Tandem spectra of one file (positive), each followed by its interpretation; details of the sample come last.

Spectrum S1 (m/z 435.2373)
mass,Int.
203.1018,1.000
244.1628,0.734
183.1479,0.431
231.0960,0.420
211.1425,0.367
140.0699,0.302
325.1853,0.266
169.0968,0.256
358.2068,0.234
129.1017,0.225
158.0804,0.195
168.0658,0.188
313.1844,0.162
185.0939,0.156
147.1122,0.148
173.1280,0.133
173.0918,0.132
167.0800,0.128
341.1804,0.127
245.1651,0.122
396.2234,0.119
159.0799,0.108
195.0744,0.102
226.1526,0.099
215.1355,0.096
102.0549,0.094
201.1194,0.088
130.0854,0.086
Likely magnesium adduct ion: MgC15H38N3O8Na+. Retention time: 1.5 min.

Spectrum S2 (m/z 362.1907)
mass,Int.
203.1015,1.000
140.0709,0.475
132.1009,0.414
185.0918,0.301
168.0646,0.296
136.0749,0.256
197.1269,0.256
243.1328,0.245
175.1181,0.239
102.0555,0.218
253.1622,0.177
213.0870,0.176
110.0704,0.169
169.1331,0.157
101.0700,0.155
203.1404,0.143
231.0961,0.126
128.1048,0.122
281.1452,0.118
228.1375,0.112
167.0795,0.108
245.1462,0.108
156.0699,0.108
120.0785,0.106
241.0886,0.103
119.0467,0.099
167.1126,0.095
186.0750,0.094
Ion C15H28N3O7+, likely [M+H]+ of C15H27N3O7; structure open. A better scan would help confirm this. Retention time: 1.3 min.
Ranked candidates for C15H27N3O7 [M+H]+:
  Thr-Glu-Leu, CC(C)CC(NC(=O)C(CCC(=O)O)NC(=O)C(N)C(C)O)C(=O)O: 0.13
  Thr-Glu-Ile, CCC(C)C(NC(=O)C(CCC(=O)O)NC(=O)C(N)C(C)O)C(=O)O: 0.12
  something else: 0.75
Assigned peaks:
  243.1328 C11H19N2O4+
  231.0961 C9H15N2O5+
  213.0870 C9H13N2O4+
  203.1404 C9H19N2O3+
  203.1015 C8H15N2O4+
  197.1269 C10H17N2O2+
  186.0750 C8H12NO4+
  185.0918 C8H13N2O3+
  169.1331 C9H17N2O+
  168.0646 C8H10NO3+
  140.0709 C7H10NO2+
  136.0749 C8H10NO+
  132.1009 C6H14NO2+
  110.0704 C5H8N3+
  102.0555 C4H8NO2+
  101.0700 C4H9N2O+

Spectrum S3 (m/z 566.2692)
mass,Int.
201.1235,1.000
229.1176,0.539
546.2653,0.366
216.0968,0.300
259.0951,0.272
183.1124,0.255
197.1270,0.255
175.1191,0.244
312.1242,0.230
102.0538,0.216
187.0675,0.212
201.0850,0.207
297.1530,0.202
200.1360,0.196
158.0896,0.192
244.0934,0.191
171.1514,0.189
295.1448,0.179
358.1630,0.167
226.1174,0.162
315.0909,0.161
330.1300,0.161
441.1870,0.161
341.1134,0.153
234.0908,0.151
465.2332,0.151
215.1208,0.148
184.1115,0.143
Neutral losses: HF to 546.2653. By mass alone: 102.0538 C4H8NO2+. Retention time: 1.5 min.

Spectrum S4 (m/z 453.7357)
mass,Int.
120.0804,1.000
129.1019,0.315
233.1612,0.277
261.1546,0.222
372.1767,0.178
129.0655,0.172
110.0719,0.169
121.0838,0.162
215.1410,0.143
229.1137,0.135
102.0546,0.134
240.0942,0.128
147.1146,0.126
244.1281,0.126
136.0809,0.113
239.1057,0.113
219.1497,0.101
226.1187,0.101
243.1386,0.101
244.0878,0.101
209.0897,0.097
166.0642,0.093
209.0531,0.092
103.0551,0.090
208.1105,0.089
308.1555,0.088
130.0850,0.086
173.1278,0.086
By mass alone: 102.0546 C4H8NO2+. Retention time: 1.3 min.

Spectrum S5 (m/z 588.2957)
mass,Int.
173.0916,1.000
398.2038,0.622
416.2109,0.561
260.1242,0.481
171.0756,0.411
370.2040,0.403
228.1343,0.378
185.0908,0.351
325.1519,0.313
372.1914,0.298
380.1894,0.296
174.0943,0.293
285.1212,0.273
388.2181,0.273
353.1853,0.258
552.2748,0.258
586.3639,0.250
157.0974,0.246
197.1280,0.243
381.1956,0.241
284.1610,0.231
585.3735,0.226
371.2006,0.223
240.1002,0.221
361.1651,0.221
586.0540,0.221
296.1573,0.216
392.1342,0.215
Neutral losses: 2 H2O to 552.2748. Retention time: 1.6 min.

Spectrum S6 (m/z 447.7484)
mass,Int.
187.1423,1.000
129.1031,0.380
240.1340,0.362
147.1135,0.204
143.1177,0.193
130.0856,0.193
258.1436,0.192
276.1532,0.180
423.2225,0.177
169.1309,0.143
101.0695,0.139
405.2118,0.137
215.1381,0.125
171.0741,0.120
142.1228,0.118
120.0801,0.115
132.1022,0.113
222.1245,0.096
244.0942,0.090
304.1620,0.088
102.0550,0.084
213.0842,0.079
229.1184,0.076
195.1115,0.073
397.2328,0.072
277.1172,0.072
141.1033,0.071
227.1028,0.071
By mass alone: 141.1033 C7H13N2O+, 102.0550 C4H8NO2+, 101.0695 C4H9N2O+. Retention time: 1.3 min.

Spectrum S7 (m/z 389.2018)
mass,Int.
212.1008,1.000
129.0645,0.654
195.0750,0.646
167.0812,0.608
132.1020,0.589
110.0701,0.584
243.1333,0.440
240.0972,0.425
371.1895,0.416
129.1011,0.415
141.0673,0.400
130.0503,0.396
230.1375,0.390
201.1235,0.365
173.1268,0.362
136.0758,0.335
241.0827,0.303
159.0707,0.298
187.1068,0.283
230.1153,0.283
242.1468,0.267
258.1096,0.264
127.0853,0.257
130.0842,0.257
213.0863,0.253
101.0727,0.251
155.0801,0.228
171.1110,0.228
[M+H]+ of C16H28N4O7; a weak lead is Glu-Gln-Leu, CC(C)CC(NC(=O)C(CCC(N)=O)NC(=O)C(N)CCC(=O)O)C(=O)O or something close to it. A better scan would help confirm this. Retention time: 1.0 min.
Ranked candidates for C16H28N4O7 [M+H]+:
  Glu-Gln-Leu, CC(C)CC(NC(=O)C(CCC(N)=O)NC(=O)C(N)CCC(=O)O)C(=O)O: 0.17
  Gln-Glu-Ile, CCC(C)C(NC(=O)C(CCC(=O)O)NC(=O)C(N)CCC(N)=O)C(=O)O: 0.05
  Gln-Glu-Leu, CC(C)CC(NC(=O)C(CCC(=O)O)NC(=O)C(N)CCC(N)=O)C(=O)O: 0.04
  Glu-Gln-Ile, CCC(C)C(NC(=O)C(CCC(N)=O)NC(=O)C(N)CCC(=O)O)C(=O)O: 0.03
  something else: 0.71
Assigned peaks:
  371.1895 C16H27N4O6+ (H2O lost)
  243.1333 C11H19N2O4+
  241.0827 C10H13N2O5+
  240.0972 C10H14N3O4+
  230.1375 C11H20NO4+
  230.1153 C14H16NO2+
  213.0863 C9H13N2O4+
  212.1008 C9H14N3O3+
  201.1235 C9H17N2O3+
  195.0750 C9H11N2O3+
  187.1068 C8H15N2O3+
  173.1268 C8H17N2O2+
  171.1110 C8H15N2O2+
  167.0812 C8H11N2O2+
  155.0801 C7H11N2O2+
  136.0758 C8H10NO+
  132.1020 C6H14NO2+
  130.0503 C5H8NO3+
  129.0645 C5H9N2O2+
  127.0853 C6H11N2O+
  110.0701 C5H8N3+

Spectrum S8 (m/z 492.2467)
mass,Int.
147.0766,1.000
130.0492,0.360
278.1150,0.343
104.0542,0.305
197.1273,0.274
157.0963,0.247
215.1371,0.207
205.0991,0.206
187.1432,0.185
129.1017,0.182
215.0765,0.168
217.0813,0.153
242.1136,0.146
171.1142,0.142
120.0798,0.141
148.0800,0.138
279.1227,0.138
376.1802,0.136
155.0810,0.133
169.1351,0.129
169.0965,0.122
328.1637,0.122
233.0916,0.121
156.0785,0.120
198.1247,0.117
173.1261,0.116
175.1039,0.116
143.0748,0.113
Formula candidates: C28H34N3O5+, score 0.09. Retention time: 1.5 min.

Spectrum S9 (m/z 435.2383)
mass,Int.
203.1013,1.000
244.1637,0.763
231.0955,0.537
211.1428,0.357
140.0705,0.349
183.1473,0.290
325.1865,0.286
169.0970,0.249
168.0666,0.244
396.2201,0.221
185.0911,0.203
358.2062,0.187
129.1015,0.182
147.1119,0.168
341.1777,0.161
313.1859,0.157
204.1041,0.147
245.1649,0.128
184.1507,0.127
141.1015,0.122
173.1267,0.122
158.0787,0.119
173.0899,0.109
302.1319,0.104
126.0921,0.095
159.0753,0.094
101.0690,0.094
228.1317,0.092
Likely magnesium adduct ion: MgC15H38N3O8Na+. Retention time: 1.6 min.

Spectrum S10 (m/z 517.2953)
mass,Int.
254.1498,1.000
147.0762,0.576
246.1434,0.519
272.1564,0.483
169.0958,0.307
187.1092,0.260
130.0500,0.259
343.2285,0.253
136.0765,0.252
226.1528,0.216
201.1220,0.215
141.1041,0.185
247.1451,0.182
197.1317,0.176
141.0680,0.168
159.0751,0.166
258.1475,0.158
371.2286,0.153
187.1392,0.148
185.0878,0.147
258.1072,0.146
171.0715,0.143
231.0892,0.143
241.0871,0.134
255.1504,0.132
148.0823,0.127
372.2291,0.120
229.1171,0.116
By mass alone: 136.0765 C8H10NO+, 130.0500 C5H8NO3+. Retention time: 1.6 min.

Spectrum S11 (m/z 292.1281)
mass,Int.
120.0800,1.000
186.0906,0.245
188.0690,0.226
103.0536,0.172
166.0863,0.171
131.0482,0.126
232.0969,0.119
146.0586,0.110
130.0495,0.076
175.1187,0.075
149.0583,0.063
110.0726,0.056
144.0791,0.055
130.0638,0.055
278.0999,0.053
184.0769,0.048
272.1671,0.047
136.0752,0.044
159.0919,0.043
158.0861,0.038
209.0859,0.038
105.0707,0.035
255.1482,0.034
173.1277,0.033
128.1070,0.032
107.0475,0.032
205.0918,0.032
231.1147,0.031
Ion C14H18N3O4+, likely [M+H]+ of C14H17N3O4; structure open. A better scan would help confirm this. Retention time: 1.5 min.
Ranked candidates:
  NC(CO)C(=O)NC(Cc1c[nH]c2ccccc12)C(=O)O as [M+H]+: 0.17
  2-(ethenoxycarbonylamino)-3-(1H-indol-3-yl)propanoic acid, C=COC(=O)NC(Cc1c[nH]c2ccccc12)C(=O)O as [M+NH4]+: 0.05
  something else: 0.78
Assigned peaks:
  232.0969 C13H14NO3+ (CH4N2O lost)
  188.0690 C11H10NO2+
  186.0906 C12H12NO+
  184.0769 C12H10NO+
  166.0863 C9H12NO2+
  159.0919 C10H11N2+
  146.0586 C9H8NO+
  144.0791 C10H10N+
  136.0752 C8H10NO+
  131.0482 C9H7O+
  130.0638 C9H8N+
  130.0495 C5H8NO3+
  103.0536 C8H7+

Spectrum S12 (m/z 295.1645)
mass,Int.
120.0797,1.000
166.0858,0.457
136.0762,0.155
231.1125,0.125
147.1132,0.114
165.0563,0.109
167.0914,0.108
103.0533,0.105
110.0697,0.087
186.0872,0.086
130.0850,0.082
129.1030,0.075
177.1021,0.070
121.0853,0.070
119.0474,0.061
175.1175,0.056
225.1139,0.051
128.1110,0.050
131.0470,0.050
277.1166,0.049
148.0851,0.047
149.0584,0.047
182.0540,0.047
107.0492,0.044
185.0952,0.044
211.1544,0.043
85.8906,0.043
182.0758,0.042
Ion formula probably C15H23N2O4+. Retention time: 1.0 min.
Ranked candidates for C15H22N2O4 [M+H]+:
  H-Leu-Tyr-OH, CC(C)CC(N)C(=O)NC(Cc1ccc(O)cc1)C(=O)O: 0.07
  2-(6-aminohexanoylamino)-3-(4-hydroxyphenyl)propanoic acid, NCCCCCC(=O)NC(Cc1ccc(O)cc1)C(=O)O: 0.06
  something else: 0.87
Assigned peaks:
  231.1125 C13H15N2O2+ (C2H8O2 lost)
  185.0952 C13H13O+
  177.1021 C10H13N2O+
  166.0858 C9H12NO2+
  149.0584 C9H9O2+
  147.1132 C6H15N2O2+
  136.0762 C8H10NO+
  130.0850 C6H12NO2+
  119.0474 C8H7O+
  107.0492 C7H7O+
  103.0533 C8H7+

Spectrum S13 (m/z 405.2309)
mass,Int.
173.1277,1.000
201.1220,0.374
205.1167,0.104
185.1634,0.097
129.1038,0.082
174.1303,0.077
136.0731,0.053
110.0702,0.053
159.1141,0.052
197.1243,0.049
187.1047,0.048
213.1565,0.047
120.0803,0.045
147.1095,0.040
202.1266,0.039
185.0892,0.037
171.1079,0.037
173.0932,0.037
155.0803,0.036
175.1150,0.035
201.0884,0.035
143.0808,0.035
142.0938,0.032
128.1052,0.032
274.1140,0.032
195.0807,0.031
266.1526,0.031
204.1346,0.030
[M+H]+ of C17H32N4O7; a weak lead is CC(C)CC(NC(=O)C(NC(=O)C(N)CO)C(C)C)C(=O)NC(CO)C(=O)O or something close to it. Retention time: 1.4 min.
Assigned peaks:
  205.1167 C8H17N2O4+
  201.1220 C9H17N2O3+
  197.1243 C5H17N4O4+
  185.1634 C10H21N2O+
  173.1277 C8H17N2O2+
  110.0702 C5H8N3+

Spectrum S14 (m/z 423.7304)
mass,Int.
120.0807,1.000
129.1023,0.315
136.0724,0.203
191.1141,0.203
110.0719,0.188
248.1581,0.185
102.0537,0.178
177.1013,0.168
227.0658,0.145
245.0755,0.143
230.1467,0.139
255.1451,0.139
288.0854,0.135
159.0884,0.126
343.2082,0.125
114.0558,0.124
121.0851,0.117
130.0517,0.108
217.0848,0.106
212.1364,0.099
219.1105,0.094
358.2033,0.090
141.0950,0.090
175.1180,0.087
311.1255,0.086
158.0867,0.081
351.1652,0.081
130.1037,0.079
By mass alone: 114.0558 C5H8NO2+, 102.0537 C4H8NO2+. Retention time: 1.3 min.

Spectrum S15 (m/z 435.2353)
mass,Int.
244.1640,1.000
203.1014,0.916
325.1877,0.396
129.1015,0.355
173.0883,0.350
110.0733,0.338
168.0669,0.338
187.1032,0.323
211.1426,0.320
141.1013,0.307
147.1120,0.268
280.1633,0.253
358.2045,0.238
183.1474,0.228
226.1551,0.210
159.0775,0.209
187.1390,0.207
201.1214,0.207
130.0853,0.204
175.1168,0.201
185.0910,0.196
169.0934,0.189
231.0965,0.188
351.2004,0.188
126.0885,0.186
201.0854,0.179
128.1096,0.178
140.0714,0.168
By mass alone: 140.0714 C7H10NO2+. Retention time: 1.5 min.

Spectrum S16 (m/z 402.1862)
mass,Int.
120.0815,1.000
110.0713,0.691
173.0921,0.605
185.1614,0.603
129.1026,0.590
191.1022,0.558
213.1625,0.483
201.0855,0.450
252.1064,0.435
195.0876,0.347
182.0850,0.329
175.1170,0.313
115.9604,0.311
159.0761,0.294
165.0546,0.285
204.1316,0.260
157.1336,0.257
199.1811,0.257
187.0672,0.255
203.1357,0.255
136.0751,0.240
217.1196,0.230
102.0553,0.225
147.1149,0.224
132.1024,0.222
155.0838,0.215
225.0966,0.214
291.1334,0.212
By mass alone: 102.0553 C4H8NO2+. Retention time: 1.2 min.

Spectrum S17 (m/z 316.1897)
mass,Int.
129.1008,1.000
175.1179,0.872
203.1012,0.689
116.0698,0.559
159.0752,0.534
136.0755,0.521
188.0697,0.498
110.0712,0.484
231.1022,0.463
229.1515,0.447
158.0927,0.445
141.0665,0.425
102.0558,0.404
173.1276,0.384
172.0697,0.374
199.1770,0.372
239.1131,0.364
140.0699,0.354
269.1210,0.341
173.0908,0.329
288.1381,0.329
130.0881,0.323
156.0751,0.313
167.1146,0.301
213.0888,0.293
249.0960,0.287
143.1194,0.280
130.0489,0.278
Ion formula probably C19H26NO3+. A better scan would help confirm this. Much of the strong signal is not assigned to this ion. Retention time: 1.0 min.

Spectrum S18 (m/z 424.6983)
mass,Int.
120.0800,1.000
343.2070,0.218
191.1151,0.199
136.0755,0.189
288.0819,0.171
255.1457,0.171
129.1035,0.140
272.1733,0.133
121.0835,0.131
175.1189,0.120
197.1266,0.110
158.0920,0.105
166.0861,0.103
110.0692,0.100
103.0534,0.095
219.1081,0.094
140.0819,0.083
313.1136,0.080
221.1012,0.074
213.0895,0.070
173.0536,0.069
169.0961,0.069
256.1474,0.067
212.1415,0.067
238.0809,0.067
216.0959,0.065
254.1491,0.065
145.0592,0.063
By mass alone: 145.0592 C5H9N2O3+. Retention time: 1.0 min.

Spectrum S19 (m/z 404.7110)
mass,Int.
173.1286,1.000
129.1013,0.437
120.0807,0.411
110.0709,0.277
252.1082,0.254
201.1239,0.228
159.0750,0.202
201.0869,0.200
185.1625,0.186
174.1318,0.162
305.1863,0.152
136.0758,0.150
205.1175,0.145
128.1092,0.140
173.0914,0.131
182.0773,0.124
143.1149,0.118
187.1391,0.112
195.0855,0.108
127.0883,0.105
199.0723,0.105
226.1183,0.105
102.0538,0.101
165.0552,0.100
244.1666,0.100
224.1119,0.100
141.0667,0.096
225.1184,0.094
By mass alone: 102.0538 C4H8NO2+. Retention time: 1.4 min.

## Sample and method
Species: Mus musculus
Mass spectrometer: maXis
Preparation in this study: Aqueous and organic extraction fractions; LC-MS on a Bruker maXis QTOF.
Extract: aqueous
Study: Mouse dataset
Keywords: Mouse
Accession: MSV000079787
